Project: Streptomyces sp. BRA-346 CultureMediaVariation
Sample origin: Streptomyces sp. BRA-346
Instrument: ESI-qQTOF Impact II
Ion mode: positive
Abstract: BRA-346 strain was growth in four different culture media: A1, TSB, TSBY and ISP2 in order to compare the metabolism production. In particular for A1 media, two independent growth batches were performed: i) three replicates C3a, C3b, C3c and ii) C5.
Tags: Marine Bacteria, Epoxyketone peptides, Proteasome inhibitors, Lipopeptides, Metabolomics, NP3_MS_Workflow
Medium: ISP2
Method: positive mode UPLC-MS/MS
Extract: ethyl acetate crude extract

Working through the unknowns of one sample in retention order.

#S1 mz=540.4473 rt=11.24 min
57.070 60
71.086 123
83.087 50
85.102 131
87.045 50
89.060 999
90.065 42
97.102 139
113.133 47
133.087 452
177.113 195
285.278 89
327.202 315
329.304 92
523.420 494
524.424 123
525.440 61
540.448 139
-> Tentatively CCCCCCCCCCCCCCOCCOCCOCCOCCOCCOCCOCCO or a related isomer (C28H58O8, [M+NH4]+). Class: Organooxygen compounds. (p = 0.58).
Assigned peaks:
  57.070: C4H9+
  71.086: C5H11+
  87.045: C4H7O2+
  97.102: C7H13+
  113.133: C8H17+
  285.278: C18H37O2+
  327.202: C14H31O8+
  523.420: C28H59O8+ (loss of NH3)
  540.448: C28H62NO8+ precursor
Ranked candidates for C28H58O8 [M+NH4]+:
  58% CCCCCCCCCCCCCCOCCOCCOCCOCCOCCOCCOCCO
  42% not listed

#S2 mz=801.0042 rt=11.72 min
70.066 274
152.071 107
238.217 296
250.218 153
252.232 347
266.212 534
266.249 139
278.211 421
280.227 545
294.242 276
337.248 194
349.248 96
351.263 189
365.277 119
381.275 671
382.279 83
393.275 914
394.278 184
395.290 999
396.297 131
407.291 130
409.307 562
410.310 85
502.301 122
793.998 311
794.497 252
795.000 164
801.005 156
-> Small ions: 152.071 C8H10NO2+, 70.066 C4H8N+. Often a marker: 70.066 (proline immonium); isomers are possible.

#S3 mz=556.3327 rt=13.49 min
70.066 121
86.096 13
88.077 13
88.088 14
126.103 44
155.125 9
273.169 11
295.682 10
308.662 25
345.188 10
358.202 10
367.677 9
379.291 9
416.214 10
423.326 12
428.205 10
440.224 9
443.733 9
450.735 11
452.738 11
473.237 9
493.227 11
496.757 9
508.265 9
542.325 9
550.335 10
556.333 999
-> Small ions: 88.088 C3H10N3+, 88.077 C4H10NO+, 86.096 C5H12N+, 70.066 C4H8N+. Often a marker: 70.066 (proline immonium); isomers are possible.

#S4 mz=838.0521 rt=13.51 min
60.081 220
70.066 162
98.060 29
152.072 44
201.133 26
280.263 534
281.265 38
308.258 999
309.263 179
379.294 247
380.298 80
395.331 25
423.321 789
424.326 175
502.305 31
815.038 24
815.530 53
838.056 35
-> Small ions: 70.066 C4H8N+, 60.081 C3H10N+. Often a marker: 70.066 (proline immonium); isomers are possible.

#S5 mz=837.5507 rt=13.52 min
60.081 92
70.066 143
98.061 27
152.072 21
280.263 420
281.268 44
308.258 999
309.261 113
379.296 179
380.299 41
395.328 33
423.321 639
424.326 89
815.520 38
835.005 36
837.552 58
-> Small ions: 70.066 C4H8N+, 60.081 C3H10N+.

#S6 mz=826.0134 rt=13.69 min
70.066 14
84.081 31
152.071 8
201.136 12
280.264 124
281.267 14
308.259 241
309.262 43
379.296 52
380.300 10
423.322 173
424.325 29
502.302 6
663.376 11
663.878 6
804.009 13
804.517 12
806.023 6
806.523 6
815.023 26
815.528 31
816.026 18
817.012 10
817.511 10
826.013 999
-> Small ions: 84.081 C5H10N+, 70.066 C4H8N+.

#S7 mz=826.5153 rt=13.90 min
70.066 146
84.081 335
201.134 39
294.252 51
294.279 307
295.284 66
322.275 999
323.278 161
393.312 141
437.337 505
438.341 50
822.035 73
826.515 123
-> Small ions: 84.081 C5H10N+, 70.066 C4H8N+. Often a marker: 84.081 (lysine or pipecolate immonium); isomers are possible.

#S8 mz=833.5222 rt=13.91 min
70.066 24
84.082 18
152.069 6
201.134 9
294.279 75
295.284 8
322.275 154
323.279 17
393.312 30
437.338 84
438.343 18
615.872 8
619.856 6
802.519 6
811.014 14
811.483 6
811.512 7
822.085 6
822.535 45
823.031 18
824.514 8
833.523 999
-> Small ions: 84.082 C5H10N+, 70.066 C4H8N+. Often a marker: 70.066 (proline immonium); isomers are possible.
